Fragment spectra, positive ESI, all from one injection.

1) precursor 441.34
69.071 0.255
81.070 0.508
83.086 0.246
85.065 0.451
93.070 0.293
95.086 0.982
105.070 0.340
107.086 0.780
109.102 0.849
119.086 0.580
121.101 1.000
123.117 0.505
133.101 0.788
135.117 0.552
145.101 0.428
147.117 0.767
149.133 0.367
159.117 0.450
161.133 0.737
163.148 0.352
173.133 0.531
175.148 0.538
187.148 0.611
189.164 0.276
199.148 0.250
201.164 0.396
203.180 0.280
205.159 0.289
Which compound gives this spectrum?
Small ions: 173.133 C13H17+, 163.148 C12H19+, 161.133 C12H17+, 159.117 C12H15+, 145.101 C11H13+, 119.086 C9H11+, 109.102 C8H13+, 107.086 C8H11+, 105.070 C8H9+, 95.086 C7H11+, 93.070 C7H9+, 85.065 C5H9O+, 83.086 C6H11+, 81.070 C6H9+. Eluted at 5.1 min.

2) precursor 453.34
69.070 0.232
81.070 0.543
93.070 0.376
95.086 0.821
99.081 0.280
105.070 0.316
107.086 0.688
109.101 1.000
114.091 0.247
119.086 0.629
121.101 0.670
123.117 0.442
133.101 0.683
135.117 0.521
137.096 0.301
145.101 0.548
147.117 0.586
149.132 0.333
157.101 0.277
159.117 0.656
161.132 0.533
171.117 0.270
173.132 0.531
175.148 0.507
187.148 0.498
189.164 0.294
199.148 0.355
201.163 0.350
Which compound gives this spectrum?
Small ions: 173.132 C13H17+, 171.117 C13H15+, 161.132 C12H17+, 159.117 C12H15+, 157.101 C12H13+, 145.101 C11H13+, 137.096 C9H13O+, 119.086 C9H11+, 114.091 C6H12NO+, 109.101 C8H13+, 107.086 C8H11+, 105.070 C8H9+, 99.081 C6H11O+, 95.086 C7H11+, 93.070 C7H9+, 81.070 C6H9+, 69.070 C5H9+. Eluted at 5.0 min.

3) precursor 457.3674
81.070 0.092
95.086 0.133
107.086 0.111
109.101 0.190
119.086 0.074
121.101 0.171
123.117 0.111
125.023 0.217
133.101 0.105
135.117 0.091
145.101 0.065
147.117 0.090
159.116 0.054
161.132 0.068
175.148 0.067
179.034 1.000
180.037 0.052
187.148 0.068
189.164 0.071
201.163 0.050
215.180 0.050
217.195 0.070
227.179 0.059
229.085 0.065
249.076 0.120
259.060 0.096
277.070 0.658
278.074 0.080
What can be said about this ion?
Small ions: 161.132 C12H17+, 159.116 C12H15+, 145.101 C11H13+, 125.023 C6H5O3+, 119.086 C9H11+, 109.101 C8H13+, 107.086 C8H11+, 95.086 C7H11+, 81.070 C6H9+. Eluted at 5.1 min.

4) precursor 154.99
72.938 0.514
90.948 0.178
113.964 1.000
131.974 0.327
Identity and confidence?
Likely inorganic or metal-containing ion. Eluted at 4.9 min.

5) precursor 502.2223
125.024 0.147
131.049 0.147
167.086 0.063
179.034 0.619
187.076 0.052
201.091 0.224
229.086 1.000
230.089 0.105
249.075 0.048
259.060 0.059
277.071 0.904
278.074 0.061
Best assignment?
Small ions: 125.024 C6H5O3+. Eluted at 4.9 min.

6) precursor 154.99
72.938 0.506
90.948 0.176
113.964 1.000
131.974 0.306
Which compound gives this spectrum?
Likely inorganic or metal-containing ion. Eluted at 5.0 min.

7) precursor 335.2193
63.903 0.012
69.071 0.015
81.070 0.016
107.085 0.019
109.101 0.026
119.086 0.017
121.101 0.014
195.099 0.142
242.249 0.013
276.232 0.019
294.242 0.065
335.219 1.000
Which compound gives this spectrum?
Small ions: 119.086 C9H11+, 109.101 C8H13+, 107.085 C8H11+, 81.070 C6H9+, 69.071 C5H9+. Eluted at 4.9 min.

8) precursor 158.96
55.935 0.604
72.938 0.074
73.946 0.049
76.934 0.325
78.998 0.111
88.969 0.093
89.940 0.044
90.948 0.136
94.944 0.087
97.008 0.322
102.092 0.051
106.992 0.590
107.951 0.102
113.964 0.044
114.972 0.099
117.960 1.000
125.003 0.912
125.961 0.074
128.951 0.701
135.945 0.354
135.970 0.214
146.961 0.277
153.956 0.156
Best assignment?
Reads as calcium adduct ion (CaC4H2NO2Na+). Eluted at 5.2 min.

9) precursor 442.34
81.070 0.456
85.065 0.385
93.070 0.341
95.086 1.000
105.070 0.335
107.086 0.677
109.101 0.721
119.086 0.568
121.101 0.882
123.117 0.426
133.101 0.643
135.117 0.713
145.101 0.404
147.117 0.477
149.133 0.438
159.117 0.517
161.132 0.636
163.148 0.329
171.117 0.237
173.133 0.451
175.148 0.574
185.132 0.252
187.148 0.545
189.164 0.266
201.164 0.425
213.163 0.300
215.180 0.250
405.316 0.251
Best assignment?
Tentative composition C29H45O3+. What was isolated is the M+1 isotope of that ion. Eluted at 5.1 min.

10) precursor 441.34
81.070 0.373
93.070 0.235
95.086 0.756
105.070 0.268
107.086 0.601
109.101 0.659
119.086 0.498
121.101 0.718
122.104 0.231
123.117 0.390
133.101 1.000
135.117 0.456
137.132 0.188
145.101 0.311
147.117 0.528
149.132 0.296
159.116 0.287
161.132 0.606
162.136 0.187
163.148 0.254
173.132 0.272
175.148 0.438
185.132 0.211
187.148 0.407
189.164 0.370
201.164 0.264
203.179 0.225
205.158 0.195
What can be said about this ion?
Small ions: 173.132 C13H17+, 163.148 C12H19+, 161.132 C12H17+, 159.116 C12H15+, 145.101 C11H13+, 137.132 C10H17+, 119.086 C9H11+, 109.101 C8H13+, 107.086 C8H11+, 105.070 C8H9+, 95.086 C7H11+, 93.070 C7H9+, 81.070 C6H9+. Eluted at 5.0 min.

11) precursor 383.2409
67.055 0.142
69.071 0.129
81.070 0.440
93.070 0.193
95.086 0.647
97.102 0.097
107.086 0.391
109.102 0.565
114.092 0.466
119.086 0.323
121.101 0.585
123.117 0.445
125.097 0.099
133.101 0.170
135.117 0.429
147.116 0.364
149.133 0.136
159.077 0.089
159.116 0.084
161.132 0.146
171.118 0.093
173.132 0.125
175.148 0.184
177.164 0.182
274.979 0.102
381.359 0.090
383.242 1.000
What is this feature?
Small ions: 173.132 C13H17+, 161.132 C12H17+, 159.116 C12H15+, 125.097 C8H13O+, 119.086 C9H11+, 114.092 C6H12NO+, 109.102 C8H13+, 107.086 C8H11+, 97.102 C7H13+, 95.086 C7H11+, 93.070 C7H9+, 81.070 C6H9+, 69.071 C5H9+, 67.055 C5H7+. Eluted at 4.9 min.

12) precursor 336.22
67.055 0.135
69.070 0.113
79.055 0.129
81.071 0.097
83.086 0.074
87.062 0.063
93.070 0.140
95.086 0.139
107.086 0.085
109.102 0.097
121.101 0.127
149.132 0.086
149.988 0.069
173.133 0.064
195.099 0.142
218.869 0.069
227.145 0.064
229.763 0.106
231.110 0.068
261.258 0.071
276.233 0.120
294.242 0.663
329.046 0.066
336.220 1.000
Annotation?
Small ions: 173.133 C13H17+, 109.102 C8H13+, 107.086 C8H11+, 95.086 C7H11+, 93.070 C7H9+, 83.086 C6H11+, 81.071 C6H9+, 79.055 C6H7+, 69.070 C5H9+, 67.055 C5H7+. Eluted at 5.1 min.

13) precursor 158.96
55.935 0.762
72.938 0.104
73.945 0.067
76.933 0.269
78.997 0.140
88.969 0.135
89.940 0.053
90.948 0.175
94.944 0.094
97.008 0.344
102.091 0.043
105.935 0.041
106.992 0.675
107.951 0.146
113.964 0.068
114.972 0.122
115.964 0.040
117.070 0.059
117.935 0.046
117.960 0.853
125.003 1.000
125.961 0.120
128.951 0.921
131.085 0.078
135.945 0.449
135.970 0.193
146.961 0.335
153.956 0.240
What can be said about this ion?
Reads as calcium adduct ion (CaC4H2NO2Na+). Eluted at 4.9 min.

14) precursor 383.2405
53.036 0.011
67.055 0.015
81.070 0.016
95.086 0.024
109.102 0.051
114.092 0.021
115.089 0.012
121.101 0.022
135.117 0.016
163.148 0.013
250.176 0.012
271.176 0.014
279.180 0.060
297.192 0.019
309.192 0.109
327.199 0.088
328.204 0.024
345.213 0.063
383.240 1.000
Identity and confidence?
Small ions: 114.092 C6H12NO+, 109.102 C8H13+, 95.086 C7H11+, 81.070 C6H9+, 67.055 C5H7+. Eluted at 4.9 min.

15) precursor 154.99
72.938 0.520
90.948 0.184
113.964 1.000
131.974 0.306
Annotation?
Likely inorganic or metal-containing ion. Eluted at 5.0 min.

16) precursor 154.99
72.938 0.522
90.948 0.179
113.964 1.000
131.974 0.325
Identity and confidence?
Likely inorganic or metal-containing ion. Eluted at 5.1 min.

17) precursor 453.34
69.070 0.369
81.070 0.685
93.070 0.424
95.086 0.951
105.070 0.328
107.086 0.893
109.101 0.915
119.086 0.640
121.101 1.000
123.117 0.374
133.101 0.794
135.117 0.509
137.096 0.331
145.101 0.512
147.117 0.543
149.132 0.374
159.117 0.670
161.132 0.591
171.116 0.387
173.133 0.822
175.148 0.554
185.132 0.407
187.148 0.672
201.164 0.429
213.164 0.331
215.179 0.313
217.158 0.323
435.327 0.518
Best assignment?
Small ions: 173.133 C13H17+, 159.117 C12H15+, 145.101 C11H13+, 137.096 C9H13O+, 119.086 C9H11+, 109.101 C8H13+, 107.086 C8H11+, 105.070 C8H9+, 95.086 C7H11+, 93.070 C7H9+, 81.070 C6H9+, 69.070 C5H9+. Eluted at 5.1 min.

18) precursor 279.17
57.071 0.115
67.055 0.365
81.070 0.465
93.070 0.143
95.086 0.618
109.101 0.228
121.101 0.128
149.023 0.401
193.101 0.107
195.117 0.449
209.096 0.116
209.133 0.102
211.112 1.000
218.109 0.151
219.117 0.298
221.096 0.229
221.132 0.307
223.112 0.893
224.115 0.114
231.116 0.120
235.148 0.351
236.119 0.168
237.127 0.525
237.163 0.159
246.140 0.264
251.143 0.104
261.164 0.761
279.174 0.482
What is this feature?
Small ions: 109.101 C8H13+, 95.086 C7H11+, 93.070 C7H9+, 81.070 C6H9+, 67.055 C5H7+, 57.071 C4H9+. Eluted at 5.1 min.

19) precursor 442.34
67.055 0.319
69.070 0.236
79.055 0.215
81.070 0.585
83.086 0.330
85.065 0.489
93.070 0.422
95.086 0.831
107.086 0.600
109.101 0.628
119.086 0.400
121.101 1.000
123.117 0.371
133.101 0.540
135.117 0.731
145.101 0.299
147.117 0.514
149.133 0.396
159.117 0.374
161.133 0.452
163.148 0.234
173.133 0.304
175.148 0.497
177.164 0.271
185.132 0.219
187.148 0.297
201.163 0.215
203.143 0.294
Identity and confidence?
Tentative composition C29H45O3+. What was isolated is the M+1 isotope of that ion. Eluted at 4.9 min.

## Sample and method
Organism: Euphorbiaceae
Mass spectrometer: Q-Exactive Plus
Study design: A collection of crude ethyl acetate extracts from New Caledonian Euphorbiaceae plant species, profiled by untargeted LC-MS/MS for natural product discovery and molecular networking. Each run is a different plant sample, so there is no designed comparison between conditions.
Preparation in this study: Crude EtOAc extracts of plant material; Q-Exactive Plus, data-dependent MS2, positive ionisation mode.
Setting: New Caledonia
Method: Q-Exactive Plus, ddMS2, positive mode
Extract: ethyl acetate
Material: plant crude extract
Dataset: New Caledonian Euphorbiaceae part1
